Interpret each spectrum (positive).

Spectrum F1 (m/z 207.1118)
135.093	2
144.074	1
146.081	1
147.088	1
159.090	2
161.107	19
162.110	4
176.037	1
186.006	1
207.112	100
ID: Precursor loses CH2O2 to 161.107. Tentative formulas, best first: C11H15N2O2+, score 0.56. The first would be C11H14N2O2 as [M+H]+. Assuming C11H15N2O2+: main product ions: 161.107 C10H13N2+, 159.090 C10H11N2+. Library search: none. Retention time: 2.4 min.

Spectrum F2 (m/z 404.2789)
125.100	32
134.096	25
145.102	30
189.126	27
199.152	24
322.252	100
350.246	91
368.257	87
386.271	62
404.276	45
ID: Composition C24H38NO4+; not identified further. Retention time: 3.7 min.

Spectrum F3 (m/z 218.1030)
101.019	10
118.085	9	C5H12NO2+
154.085	16	C8H12NO2+ (loss of CH2O2 + H2O)
172.096	100	C8H14NO3+ (loss of CH2O2)
174.124	7
175.099	7
200.092	52
201.090	6
202.145	7
218.101	32	precursor
ID: C9H16NO5+; most likely C9H15NO5 as [M+H]+. No structure assigned. This scan alone may not settle the call. Confidence 0.70. Retention time: 1.1 min.

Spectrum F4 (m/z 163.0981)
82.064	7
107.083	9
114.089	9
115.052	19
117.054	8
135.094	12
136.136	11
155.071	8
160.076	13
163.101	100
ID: Fragments with one fitting formula: 82.064 C5H8N+. No confident formula. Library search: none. Retention time: 2.4 min.

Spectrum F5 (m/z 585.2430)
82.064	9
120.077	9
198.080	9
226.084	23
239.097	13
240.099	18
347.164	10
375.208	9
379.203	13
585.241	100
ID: Fragments with one fitting formula: 82.064 C5H8N+. No confident formula. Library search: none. Retention time: 2.5 min.

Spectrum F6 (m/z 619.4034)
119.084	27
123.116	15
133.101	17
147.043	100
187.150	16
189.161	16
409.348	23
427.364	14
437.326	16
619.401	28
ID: Fragments with one fitting formula: 133.101 C10H13+, 123.116 C9H15+, 119.084 C9H11+. No confident formula. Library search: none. Retention time: 5.4 min.

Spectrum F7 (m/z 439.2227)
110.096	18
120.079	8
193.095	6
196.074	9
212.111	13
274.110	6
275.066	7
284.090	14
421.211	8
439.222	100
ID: Precursor loses H2O to 421.211. Fragments with one fitting formula: 110.096 C7H12N+. No confident formula. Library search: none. Retention time: 2.5 min.

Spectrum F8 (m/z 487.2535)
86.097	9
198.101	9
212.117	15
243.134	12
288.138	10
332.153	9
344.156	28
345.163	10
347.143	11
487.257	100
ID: No confident formula. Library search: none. Retention time: 2.7 min.

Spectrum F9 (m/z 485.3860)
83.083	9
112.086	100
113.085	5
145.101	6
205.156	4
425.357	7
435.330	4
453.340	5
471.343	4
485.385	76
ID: Fragments with one fitting formula: 145.101 C11H13+, 112.086 C5H10N3+. No confident formula. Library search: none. Retention time: 3.7 min.

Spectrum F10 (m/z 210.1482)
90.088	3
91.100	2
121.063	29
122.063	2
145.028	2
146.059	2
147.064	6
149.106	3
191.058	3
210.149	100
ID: Ion formula probably C12H20NO2+. Retention time: 0.7 min.

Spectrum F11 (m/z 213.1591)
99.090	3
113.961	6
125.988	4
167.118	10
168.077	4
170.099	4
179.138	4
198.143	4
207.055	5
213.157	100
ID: No confident formula. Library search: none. Retention time: 1.9 min.

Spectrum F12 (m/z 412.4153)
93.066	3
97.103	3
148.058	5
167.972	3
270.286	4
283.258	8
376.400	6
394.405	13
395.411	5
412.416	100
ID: No confident formula. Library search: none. Retention time: 5.7 min.

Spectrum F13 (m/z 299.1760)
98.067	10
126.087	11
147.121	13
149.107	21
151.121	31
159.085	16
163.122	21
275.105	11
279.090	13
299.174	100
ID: Fragments with one fitting formula: 163.122 C10H15N2+, 149.107 C9H13N2+. No confident formula. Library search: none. Retention time: 2.7 min.

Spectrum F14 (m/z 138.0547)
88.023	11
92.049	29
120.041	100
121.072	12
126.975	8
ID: Composition C7H8NO2+; not identified further. Retention time: 1.9 min.

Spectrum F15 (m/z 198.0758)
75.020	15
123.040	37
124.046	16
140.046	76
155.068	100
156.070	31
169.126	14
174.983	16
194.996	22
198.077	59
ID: No confident formula. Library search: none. Retention time: 1.0 min.

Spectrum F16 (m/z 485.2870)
85.101	4	C6H13+
95.084	3
98.983	7	H4O4P+
155.011	10
230.052	3
313.273	100	C19H37O3+
314.274	12
449.271	9
483.290	4
483.352	5
ID: Likely the lipid LPG 16:0 (C22H45O9P, [M+H]+). This scan alone may not settle the call. Confidence 0.71. Retention time: 4.8 min.

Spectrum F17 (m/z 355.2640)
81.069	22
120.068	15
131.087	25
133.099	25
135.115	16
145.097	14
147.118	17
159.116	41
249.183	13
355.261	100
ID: Ion formula probably C24H35O2+. This scan alone may not settle the call. Retention time: 5.2 min.

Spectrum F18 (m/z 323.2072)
83.079	7
84.078	7
86.096	10	C5H12N+
123.019	7	C5H3N2O2+
135.091	19	C8H11N2+
136.078	9
163.086	31	C9H11N2O+
164.085	9
181.095	100	C9H13N2O2+
182.082	21
ID: Ion formula probably C16H27N4O3+. Confidence 0.55. Retention time: 2.2 min.

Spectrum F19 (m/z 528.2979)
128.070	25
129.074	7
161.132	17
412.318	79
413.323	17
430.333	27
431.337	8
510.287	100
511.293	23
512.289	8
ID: C27H46NO7S+; most likely C27H45NO7S as [M+H]+. No structure assigned. Retention time: 2.6 min.

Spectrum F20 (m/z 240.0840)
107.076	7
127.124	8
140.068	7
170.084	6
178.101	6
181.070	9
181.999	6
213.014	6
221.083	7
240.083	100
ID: Composition C9H15NNaO5+; not identified further. This ion alone may not settle the call. Retention time: 1.1 min.

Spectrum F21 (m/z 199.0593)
105.069	8
109.066	12
125.006	15
125.021	22
128.023	8
128.106	8
139.034	9
140.046	100	C7H8O3+•
155.070	22	C8H11O3+ (loss of CO2)
199.062	15
ID: Tentatively Syringic acid, COc1cc(C(=O)O)cc(OC)c1O or a related isomer (C9H10O5, [M+H]+). Class: Benzene and substituted derivatives. Confidence 0.57. Retention time: 2.3 min.
Possible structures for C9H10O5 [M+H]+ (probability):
- Syringic acid, COc1cc(C(=O)O)cc(OC)c1O: 33%
- 3-Hydroxy-4,5-dimethoxybenzoic acid, COc1cc(C(=O)O)cc(O)c1OC: 10%
- not listed: 57%

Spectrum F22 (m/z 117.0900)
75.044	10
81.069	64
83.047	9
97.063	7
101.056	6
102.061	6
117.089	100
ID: Precursor loses 2 H2O to 81.069, C3H6 to 75.044. Fragments with one fitting formula: 75.044 C3H7O2+. No confident formula. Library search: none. Retention time: 2.8 min.

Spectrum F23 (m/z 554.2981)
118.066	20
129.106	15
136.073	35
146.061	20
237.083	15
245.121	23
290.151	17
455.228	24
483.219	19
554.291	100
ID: No confident formula. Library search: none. Retention time: 2.4 min.

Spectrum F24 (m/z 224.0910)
119.047	8
122.053	10
147.060	6
153.105	6
164.070	100	C9H10NO2+ (loss of C2H4O2)
165.072	9
172.997	8
182.080	11	C9H12NO3+ (loss of C2H2O)
183.085	8
206.115	6
ID: C11H14NO4+; most likely C11H13NO4 as [M+H]+. No structure assigned. This scan alone may not settle the call. Confidence 0.75. Retention time: 2.3 min.

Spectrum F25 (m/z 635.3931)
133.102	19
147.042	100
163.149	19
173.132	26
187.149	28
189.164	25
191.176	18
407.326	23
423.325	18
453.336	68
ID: Composition C39H55O7+; not identified further. This scan alone may not settle the call. Retention time: 4.8 min.

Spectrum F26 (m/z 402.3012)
93.066	10
120.080	100	C8H10N+
149.054	14
166.084	38	C9H12NO2+
167.087	27
219.208	12
220.217	11
299.198	10	C20H27O2+
311.301	17
400.370	11
ID: C25H40NO3+; most likely C25H39NO3 as [M+H]+. No structure assigned. Class: Carboxylic acids and derivatives. Confidence 0.75. Retention time: 6.3 min.

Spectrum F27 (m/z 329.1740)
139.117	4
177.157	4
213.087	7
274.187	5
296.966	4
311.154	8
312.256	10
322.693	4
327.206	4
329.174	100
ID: Ion formula probably C20H25O4+. Retention time: 3.0 min.

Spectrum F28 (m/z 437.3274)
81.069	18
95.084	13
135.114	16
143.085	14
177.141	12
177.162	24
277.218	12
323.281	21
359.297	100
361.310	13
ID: Ion formula probably C26H45O5+. This scan alone may not settle the call. Retention time: 5.3 min.

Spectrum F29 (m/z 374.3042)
121.064	57	C8H9O+
122.068	2
135.122	2
138.089	24
139.093	5
254.247	2	C16H32NO+
317.171	2
335.193	3
355.264	2
374.305	100	precursor
ID: Ion formula probably C24H40NO2+. This scan alone may not settle the call. Confidence 0.73. Retention time: 6.0 min.

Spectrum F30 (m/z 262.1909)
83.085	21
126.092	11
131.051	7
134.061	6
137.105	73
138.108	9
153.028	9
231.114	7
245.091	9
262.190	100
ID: Fragments with one fitting formula: 83.085 C6H11+. No confident formula. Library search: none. Retention time: 2.9 min.

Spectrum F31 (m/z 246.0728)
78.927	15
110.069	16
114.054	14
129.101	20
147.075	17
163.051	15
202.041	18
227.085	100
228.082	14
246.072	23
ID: Composition C11H13NNaO4+; not identified further. This ion alone may not settle the call. Much of the strong signal is not assigned to this ion. Retention time: 2.3 min.

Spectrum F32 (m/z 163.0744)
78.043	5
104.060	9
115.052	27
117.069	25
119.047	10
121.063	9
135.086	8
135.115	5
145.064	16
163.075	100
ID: Ion formula probably C10H11O2+. Retention time: 2.5 min.

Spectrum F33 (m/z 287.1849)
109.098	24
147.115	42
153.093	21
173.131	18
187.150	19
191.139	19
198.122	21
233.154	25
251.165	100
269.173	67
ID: Precursor loses H2O to 269.173. No confident formula. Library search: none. Retention time: 2.5 min.

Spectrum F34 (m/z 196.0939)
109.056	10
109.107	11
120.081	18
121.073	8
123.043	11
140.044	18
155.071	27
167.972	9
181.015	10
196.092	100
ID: Composition C8H15NNaO3+; not identified further. This ion alone may not settle the call. Retention time: 0.9 min.

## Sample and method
Species: Homo sapiens
Mass spectrometer: maXis
Method: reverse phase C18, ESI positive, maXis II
Clinical group: healthy
Extract: methanol-water (1:1)
Material: feces
Dataset: twin study
Keywords: fecal, NAFLD, twins
MassIVE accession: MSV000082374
